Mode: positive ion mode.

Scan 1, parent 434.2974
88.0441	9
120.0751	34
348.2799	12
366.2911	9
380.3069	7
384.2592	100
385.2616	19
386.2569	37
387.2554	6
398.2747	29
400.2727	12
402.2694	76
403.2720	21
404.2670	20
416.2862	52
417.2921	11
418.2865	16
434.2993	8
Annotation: Mass differences fit H2O to 416.2862, CH4O to 402.2694, 2 H2O to 398.2747. Retention time: 1.6 min.

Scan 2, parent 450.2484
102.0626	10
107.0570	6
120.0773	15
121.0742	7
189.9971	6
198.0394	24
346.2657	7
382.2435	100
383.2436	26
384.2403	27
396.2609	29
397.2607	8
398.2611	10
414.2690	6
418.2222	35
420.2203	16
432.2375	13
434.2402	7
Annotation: Mass differences fit H2O to 432.2375, CH4O to 418.2222. Retention time: 3.7 min.

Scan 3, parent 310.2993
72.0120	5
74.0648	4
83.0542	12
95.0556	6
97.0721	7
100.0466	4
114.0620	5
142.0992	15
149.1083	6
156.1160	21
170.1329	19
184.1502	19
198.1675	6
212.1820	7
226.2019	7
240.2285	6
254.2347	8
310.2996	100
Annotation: Unassigned. Retention time: 4.7 min.

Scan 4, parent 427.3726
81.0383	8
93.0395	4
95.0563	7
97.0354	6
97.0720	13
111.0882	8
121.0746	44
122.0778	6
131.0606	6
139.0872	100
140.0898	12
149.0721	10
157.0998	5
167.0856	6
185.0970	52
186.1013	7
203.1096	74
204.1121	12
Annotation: By mass alone: 139.0872 C7H11N2O+, 131.0606 C8H7N2+. Retention time: 6.8 min.

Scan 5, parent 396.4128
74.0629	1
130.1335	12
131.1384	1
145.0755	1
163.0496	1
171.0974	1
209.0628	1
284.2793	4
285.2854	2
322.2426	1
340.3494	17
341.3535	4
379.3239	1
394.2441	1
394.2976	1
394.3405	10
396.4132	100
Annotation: Mass differences fit C4H8 to 340.3494. By mass alone: 145.0755 C9H9N2+, 130.1335 C6H16N3+. Retention time: 7.5 min.

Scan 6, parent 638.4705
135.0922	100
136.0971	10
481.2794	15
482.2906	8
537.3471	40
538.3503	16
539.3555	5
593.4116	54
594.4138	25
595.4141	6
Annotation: Mass differences fit C2H7N to 593.4116. By mass alone: 135.0922 C8H11N2+. Retention time: 7.6 min.

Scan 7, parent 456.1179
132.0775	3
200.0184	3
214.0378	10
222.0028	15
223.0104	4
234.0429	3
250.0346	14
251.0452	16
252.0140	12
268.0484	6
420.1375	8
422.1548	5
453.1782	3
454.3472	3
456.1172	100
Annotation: Ranked ion formulas (unconfirmed): C19H23ClN3O8+ (score 0.44, explains 72%); C20H23KN3O7+ (score 0.16, explains 72%). Retention time: 0.7 min.

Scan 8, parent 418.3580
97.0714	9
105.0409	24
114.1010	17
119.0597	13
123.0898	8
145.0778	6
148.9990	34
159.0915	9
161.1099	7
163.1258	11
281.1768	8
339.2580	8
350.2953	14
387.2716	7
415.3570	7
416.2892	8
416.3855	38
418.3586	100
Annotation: Mass differences fit C5H8 to 350.2953. By mass alone: 159.0915 C10H11N2+. Retention time: 6.3 min.

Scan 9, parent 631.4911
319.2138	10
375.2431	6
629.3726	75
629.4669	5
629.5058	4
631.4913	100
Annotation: Ion formula probably C37H68NaO6+. The call may need more than this one scan. Retention time: 7.3 min.

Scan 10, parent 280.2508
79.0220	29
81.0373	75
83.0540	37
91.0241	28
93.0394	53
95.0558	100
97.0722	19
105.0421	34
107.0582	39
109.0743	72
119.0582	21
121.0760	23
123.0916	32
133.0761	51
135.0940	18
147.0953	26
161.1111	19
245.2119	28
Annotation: By mass alone: 123.0916 C7H11N2+, 121.0760 C7H9N2+. Retention time: 1.6 min.

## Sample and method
Sample origin: Moorena bouillonii
Acquired on: impact HD
Sample: extract: dichloromethane-methanol (2:1); setting: Paracel Islands; shrimp association: shrimp; material: cyanobacterial biomass; latitude and longitude as deposited: 16.85 N, 112.35 E
Data set: Moorena bouillonii extracts
